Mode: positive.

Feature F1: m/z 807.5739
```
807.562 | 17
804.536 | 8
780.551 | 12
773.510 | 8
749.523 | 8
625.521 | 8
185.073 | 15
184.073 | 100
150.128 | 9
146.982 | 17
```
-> Probably PC 38:6, C46H80NO8P, as [M+H]+. What was isolated is the M+1 isotope of that ion. Confidence 0.76. RT = 48.5 min

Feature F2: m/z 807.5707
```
780.541 | 11
750.525 | 8
749.530 | 9 <C42H74N2O7P+ loss of C3H6O>
628.534 | 8 <C40H70NO4+>
627.517 | 11
625.507 | 9
185.079 | 12
184.074 | 100
164.989 | 8
146.982 | 14
```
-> Tentative composition C45H80N2O8P+. A better scan would help confirm this. Confidence 0.72. RT = 49.1 min

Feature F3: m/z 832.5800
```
832.580 | 100
830.573 | 20
777.606 | 14
774.514 | 14 <C42H74NNaO8P+ loss of C4H10>
651.527 | 19
650.525 | 16
649.511 | 42
341.297 | 15
184.073 | 26
146.980 | 52
```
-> Tentative composition C46H84NNaO8P+. Likely class: Glycerophospholipids. Confidence 0.58. RT = 49.1 min

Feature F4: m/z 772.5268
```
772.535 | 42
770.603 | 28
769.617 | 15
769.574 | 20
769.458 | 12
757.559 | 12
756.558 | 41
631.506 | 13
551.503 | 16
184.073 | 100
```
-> Tentative composition C45H75NO7P+. RT = 49.1 min

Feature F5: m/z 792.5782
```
792.572 | 22 <C42H83NO10P+ precursor>
790.623 | 12
788.628 | 15
781.561 | 13
780.553 | 15
756.557 | 15 <C42H79NO8P+ loss of 2 H2O>
651.545 | 13
185.080 | 12
184.074 | 100
146.983 | 14 <C4H4O4P+>
```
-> Tentative composition C42H83NO10P+. Confidence 0.51. RT = 49.2 min

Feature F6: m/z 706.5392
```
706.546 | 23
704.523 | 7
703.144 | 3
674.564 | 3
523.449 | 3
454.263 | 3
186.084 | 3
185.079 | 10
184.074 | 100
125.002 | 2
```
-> Probably PC 30:0, C38H76NO8P, as [M+H]+. Confidence 0.81. RT = 49.4 min

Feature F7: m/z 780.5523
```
780.547 | 100 <C44H79NO8P+ precursor>
757.547 | 6
721.480 | 7 <C41H70O8P+ loss of C3H9N>
599.505 | 6 <C39H67O4+>
598.490 | 14
597.481 | 25
575.501 | 13
239.236 | 7 <C16H31O+>
184.074 | 31 <C5H15NO4P+>
146.983 | 69 <C4H4O4P+>
```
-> Probably PC 36:5, C44H78NO8P, as [M+H]+. Confidence 0.75. RT = 49.6 min

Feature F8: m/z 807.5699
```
807.562 | 10 <C45H80N2O8P+ precursor>
780.548 | 11 <C44H79NO8P+ loss of HCN>
751.490 | 9
749.506 | 13 <C43H74O8P+ loss of C2H6N2>
626.536 | 11
625.517 | 16
603.534 | 10
184.074 | 100
150.128 | 29 <C10H16N+>
146.985 | 29 <C4H4O4P+>
```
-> Tentative composition C45H80N2O8P+. RT = 49.6 min

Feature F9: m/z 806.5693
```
803.538 | 18
749.516 | 21 <C43H74O8P+ loss of C3H7N>
627.537 | 16 <C41H71O4+>
625.508 | 30
604.558 | 14
208.001 | 14
185.081 | 13 <C9H13O4+>
184.075 | 100
150.132 | 29
146.981 | 27
```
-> Probably PC 38:6, C46H80NO8P, as [M+H]+. Confidence 0.75. RT = 49.9 min

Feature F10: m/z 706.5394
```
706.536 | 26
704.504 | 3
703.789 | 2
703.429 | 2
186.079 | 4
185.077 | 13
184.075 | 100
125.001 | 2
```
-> Likely formula C38H76NO8P ([M+H]+, ion C38H77NO8P+). Likely class: Glycerophospholipids. A better scan would help confirm this. Confidence 0.88. RT = 50.0 min

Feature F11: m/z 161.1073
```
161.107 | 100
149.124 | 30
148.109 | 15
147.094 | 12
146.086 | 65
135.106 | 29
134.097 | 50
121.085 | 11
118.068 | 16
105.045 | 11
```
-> Likely formula C10H12N2 ([M+H]+, ion C10H13N2+). RT = 50.0 min

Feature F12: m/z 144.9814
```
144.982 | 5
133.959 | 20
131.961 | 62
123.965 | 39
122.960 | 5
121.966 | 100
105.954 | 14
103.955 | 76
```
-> Reads as inorganic or metal-containing ion. Confidence 0.80. RT = 50.2 min

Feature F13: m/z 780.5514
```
780.553 | 100 <C44H79NO8P+ precursor>
599.511 | 22
598.563 | 13
598.498 | 18
597.492 | 40
577.519 | 11 <C37H69O4+>
575.508 | 24 <C37H67O4+>
465.227 | 11
184.073 | 70 <C5H15NO4P+>
146.983 | 67 <C4H4O4P+>
```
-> Probably PC 36:5, C44H78NO8P, as [M+H]+. Confidence 0.75. RT = 50.6 min

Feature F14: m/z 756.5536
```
756.550 | 17 <C42H79NO8P+ precursor>
753.538 | 3
697.477 | 4
573.482 | 6
552.504 | 3
551.498 | 7
441.230 | 2
185.077 | 5
184.075 | 100
146.983 | 21 <C4H4O4P+>
```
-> Likely formula C42H78NO8P ([M+H]+, ion C42H79NO8P+). Likely class: Glycerophospholipids. Confidence 0.92. RT = 50.7 min

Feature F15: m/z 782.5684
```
782.562 | 11 <C44H81NO8P+ precursor>
780.545 | 9
599.496 | 5
598.497 | 4
597.484 | 5
577.513 | 4
575.500 | 4
184.074 | 100
146.982 | 35
122.096 | 9 <C8H12N+>
```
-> Tentative composition C44H81NO8P+. Likely class: Glycerophospholipids. Confidence 0.70. RT = 50.9 min

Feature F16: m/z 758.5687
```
758.563 | 35 <C42H81NO8P+ precursor>
756.555 | 18
573.480 | 4
552.524 | 5
551.508 | 9 <C35H67O4+>
186.071 | 3
185.075 | 6
184.074 | 100
146.983 | 16 <C4H4O4P+>
125.001 | 3
```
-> Likely formula C42H80NO8P ([M+H]+, ion C42H81NO8P+). Likely class: Glycerophospholipids. Confidence 0.94. RT = 51.0 min

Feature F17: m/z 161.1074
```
161.107 | 100 <C10H13N2+ precursor>
159.096 | 19
149.122 | 55
148.113 | 11
146.083 | 60
145.078 | 16 <C9H9N2+ loss of CH4>
135.103 | 36
134.095 | 36
121.090 | 14
62.037 | 13
```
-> Likely formula C10H12N2 ([M+H]+, ion C10H13N2+). Confidence 0.74. RT = 51.0 min

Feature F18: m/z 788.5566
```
788.549 | 25
786.597 | 28
784.588 | 8
185.077 | 9
184.074 | 100
146.983 | 12 <C4H4O4P+>
130.161 | 15 <C8H20N+>
125.106 | 8
124.085 | 8
122.095 | 13 <C8H12N+>
```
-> Tentative composition C46H79NO7P+. This ion alone may not settle the call. Confidence 0.53. RT = 51.1 min

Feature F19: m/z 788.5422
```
788.536 | 28 <C42H79NO10P+ precursor>
786.592 | 27
729.465 | 9 <C39H70O10P+ loss of C3H9N>
185.077 | 15
184.108 | 9 <C6H19NO3P+>
184.074 | 100
147.986 | 9 <C3H2NO6+>
146.981 | 14
123.097 | 8
122.095 | 10 <C8H12N+>
```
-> Tentative composition C42H79NO10P+. Confidence 0.53. RT = 51.2 min

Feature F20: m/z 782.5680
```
782.570 | 48 <C44H81NO8P+ precursor>
780.551 | 32
600.505 | 6
599.622 | 6
599.505 | 14 <C39H67O4+>
577.508 | 9
185.081 | 8 <C9H13O4+>
184.074 | 100
146.981 | 25
122.095 | 28 <C8H12N+>
```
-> A weak lead: PC 36:4, C44H80NO8P, [M+H]+. Confidence 0.58. RT = 51.5 min

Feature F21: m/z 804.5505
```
804.555 | 100 <C44H80NNaO8P+ precursor>
802.559 | 17
801.573 | 38
747.494 | 16 <C41H73NaO8P+ loss of C3H7N>
625.513 | 25
623.503 | 15
622.488 | 20
621.485 | 35
184.073 | 18
146.983 | 55
```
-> A weak lead: PC O-36:5;O, C44H80NO8P, [M+Na]+. Confidence 0.58. RT = 51.5 min

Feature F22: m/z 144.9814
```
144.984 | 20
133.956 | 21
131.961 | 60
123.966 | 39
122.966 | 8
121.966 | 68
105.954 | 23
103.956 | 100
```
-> Reads as inorganic or metal-containing ion. Confidence 0.80. RT = 51.5 min

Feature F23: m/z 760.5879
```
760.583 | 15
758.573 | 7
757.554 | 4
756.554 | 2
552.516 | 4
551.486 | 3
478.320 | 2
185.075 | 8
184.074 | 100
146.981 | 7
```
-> Likely formula C42H82NO8P ([M+H]+, ion C42H83NO8P+). Likely class: Glycerophospholipids. Confidence 0.93. RT = 51.9 min

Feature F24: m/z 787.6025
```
787.611 | 13
784.574 | 13
783.573 | 13
600.504 | 6
185.074 | 10
184.073 | 100 <C5H15NO4P+>
164.007 | 7
146.982 | 6
130.158 | 9 <C8H20N+>
122.098 | 11 <C8H12N+>
```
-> Tentative composition C43H84N2O8P+. A better scan would help confirm this. Confidence 0.50. RT = 52.2 min

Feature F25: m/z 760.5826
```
760.585 | 27 <C42H83NO8P+ precursor>
758.566 | 10
757.539 | 14
756.549 | 12
551.497 | 4
307.191 | 3
185.075 | 5
184.074 | 100
166.055 | 4
146.983 | 4 <C4H4O4P+>
```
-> A weak lead: PC 34:1, C42H82NO8P, [M+H]+. A better scan would help confirm this. Confidence 0.65. RT = 52.4 min

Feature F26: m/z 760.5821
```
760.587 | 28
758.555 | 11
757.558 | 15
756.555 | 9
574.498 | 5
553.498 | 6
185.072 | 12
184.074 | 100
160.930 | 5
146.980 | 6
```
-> A weak lead: PC 34:1, C42H82NO8P, [M+H]+. A better scan would help confirm this. Confidence 0.53. RT = 52.9 min

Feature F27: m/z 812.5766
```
810.590 | 12
809.596 | 8
808.586 | 4
317.213 | 4 <C20H29O3+>
184.073 | 14 <C5H15NO4P+>
151.129 | 19
150.128 | 100 <C10H16N+>
146.982 | 4
135.103 | 4 <C6H15O3+>
125.001 | 4 <C2H6O4P+>
```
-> Tentative composition C45H83NO9P+. A better scan would help confirm this. Confidence 0.71. RT = 52.9 min

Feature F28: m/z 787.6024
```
787.611 | 24
785.588 | 15
784.577 | 18
783.567 | 19
723.539 | 12
722.544 | 8 <C42H77NO6P+ loss of CH7NO2>
185.077 | 20
184.073 | 100 <C5H15NO4P+>
146.983 | 22 <C4H4O4P+>
98.980 | 8
```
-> Tentative composition C43H84N2O8P+. RT = 52.9 min

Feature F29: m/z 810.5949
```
810.595 | 23 <C46H85NO8P+ precursor>
808.586 | 44
807.568 | 12
806.542 | 9
805.564 | 7
626.507 | 11
184.074 | 42
151.131 | 13
150.128 | 100 <C10H16N+>
146.980 | 17
```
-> Likely formula C46H84NO8P ([M+H]+, ion C46H85NO8P+). Confidence 0.75. RT = 53.1 min

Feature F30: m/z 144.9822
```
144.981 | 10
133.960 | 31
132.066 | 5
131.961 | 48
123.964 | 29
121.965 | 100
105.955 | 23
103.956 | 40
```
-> Reads as inorganic or metal-containing ion. Confidence 0.80. RT = 53.2 min

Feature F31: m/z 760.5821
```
760.574 | 28
758.564 | 12
757.545 | 19
756.552 | 13
575.519 | 6
186.078 | 6
185.099 | 4
185.070 | 13
184.073 | 100 <C5H15NO4P+>
146.982 | 12
```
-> Likely formula C42H82NO8P ([M+H]+, ion C42H83NO8P+). Confidence 0.96. RT = 53.5 min

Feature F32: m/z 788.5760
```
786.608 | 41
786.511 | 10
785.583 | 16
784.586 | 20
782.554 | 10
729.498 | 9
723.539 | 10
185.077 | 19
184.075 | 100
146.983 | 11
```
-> Tentative composition C43H83NO9P+. RT = 53.8 min

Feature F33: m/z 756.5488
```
697.470 | 13
686.446 | 15
574.480 | 12
573.488 | 21 <C37H65O4+>
552.500 | 16 <C34H66NO4+>
551.499 | 31
441.231 | 14
185.077 | 19
184.074 | 100
146.980 | 70
```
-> A weak lead: PC 34:3, C42H78NO8P, [M+H]+. Confidence 0.58. RT = 54.4 min

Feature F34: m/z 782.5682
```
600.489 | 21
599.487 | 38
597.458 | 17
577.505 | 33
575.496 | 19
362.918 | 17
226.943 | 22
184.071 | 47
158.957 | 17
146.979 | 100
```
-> Tentative composition C42H82NNaO8P+. RT = 54.6 min

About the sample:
Organism or sample type: Homo sapiens
Mass spectrometer: maXis
Study design: Metabolomics of human cystic fibrosis lung tissue samples analysed by mass spectrometry.
Clinical group: cystic fibrosis
Material: lung tissue
Method: maXis instrument
Study: CysticFibrosis LungTissue
Accession: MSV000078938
